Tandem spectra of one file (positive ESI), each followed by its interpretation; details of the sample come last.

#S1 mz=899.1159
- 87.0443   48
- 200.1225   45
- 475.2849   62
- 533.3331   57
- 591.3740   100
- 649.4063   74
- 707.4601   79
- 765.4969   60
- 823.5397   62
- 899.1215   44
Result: Small ions: 87.0443 C4H7O2+. Formula: undetermined. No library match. RT = 11.1 min

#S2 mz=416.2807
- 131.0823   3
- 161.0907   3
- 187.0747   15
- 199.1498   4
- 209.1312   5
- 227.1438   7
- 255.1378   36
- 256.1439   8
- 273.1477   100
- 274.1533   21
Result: Candidate ion formulas, none certain: C25H38NO4+ (score 0.45, explains 57%). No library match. RT = 8.3 min

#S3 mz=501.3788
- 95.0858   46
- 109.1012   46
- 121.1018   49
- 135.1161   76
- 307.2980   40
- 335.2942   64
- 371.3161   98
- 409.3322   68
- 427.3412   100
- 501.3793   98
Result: Small ions: 135.1161 C10H15+, 121.1018 C9H13+, 109.1012 C8H13+, 95.0858 C7H11+. Candidate ion formulas, none certain: C29H49N4O3+ (score 0.14, explains 87%). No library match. RT = 7.6 min

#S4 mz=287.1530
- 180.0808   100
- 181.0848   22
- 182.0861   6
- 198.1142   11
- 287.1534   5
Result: Best ion formula, uncertain: C20H19N2+. A better scan would help confirm this. RT = 7.6 min.
Peak assignments: 180.0808 C13H10N+ (loss of C7H9N); 198.1142 C13H14N2+•; 287.1534 C20H19N2+ precursor

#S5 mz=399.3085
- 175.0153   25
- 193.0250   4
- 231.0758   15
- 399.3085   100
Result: Best ion formula, uncertain: C23H43O5+. Possibly formed in the source. RT = 8.2 min

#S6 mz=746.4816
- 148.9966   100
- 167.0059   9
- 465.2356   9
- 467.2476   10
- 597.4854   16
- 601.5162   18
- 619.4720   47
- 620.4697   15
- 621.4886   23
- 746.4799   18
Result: Likely formula C41H71O8P ([M+Na]+, ion C41H71NaO8P+). Class: Glycerophospholipids. The selected precursor is its M+1 isotope peak. RT = 11.0 min

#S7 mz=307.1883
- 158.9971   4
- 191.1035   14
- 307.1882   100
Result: Likely formula C16H28O4 ([M+Na]+, ion C16H28NaO4+). Another ion of the same compound would help confirm this. RT = 7.0 min.
Peak assignments: 191.1035 C10H16NaO2+ (loss of C6H12O2); 307.1882 C16H28NaO4+ precursor

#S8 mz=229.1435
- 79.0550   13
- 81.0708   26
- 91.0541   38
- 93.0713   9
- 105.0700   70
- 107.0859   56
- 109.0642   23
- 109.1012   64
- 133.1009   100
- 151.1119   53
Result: Likely formula C12H20O4 ([M+H]+, ion C12H21O4+). RT = 5.2 min.
Peak assignments: 79.0550 C6H7+ (loss of C6H14O4); 81.0708 C6H9+ (loss of C6H12O4); 91.0541 C7H7+ (loss of C5H14O4); 105.0700 C8H9+ (loss of C4H12O4); 107.0859 C8H11+ (loss of C4H10O4); 109.0642 C7H9O+ (loss of C5H12O3); 109.1012 C8H13+ (loss of C4H8O4); 133.1009 C10H13+ (loss of C2H8O4); 151.1119 C10H15O+ (loss of C2H6O3)

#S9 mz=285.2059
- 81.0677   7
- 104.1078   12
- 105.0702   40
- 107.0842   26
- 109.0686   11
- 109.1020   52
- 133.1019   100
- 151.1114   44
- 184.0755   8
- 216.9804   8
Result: Best ion formula, uncertain: C16H29O4+. Another ion of the same compound would help confirm this. RT = 7.0 min.
Peak assignments: 105.0702 C8H9+ (loss of C8H20O4); 109.1020 C8H13+ (loss of C8H16O4); 133.1019 C10H13+ (loss of C6H16O4); 151.1114 C10H15O+ (loss of C6H14O3)

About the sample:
Source given for the study: food metagenome
Mass spectrometer: maXis
Study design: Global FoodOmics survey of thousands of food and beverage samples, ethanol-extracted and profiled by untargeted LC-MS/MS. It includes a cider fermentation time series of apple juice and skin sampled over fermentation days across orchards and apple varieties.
Material: food
Method: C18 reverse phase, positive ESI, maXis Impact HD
Data set: GFOP - Food - Plate1-26;28
Tags: Food, Global FoodOmics, GFOP, Beverage
MassIVE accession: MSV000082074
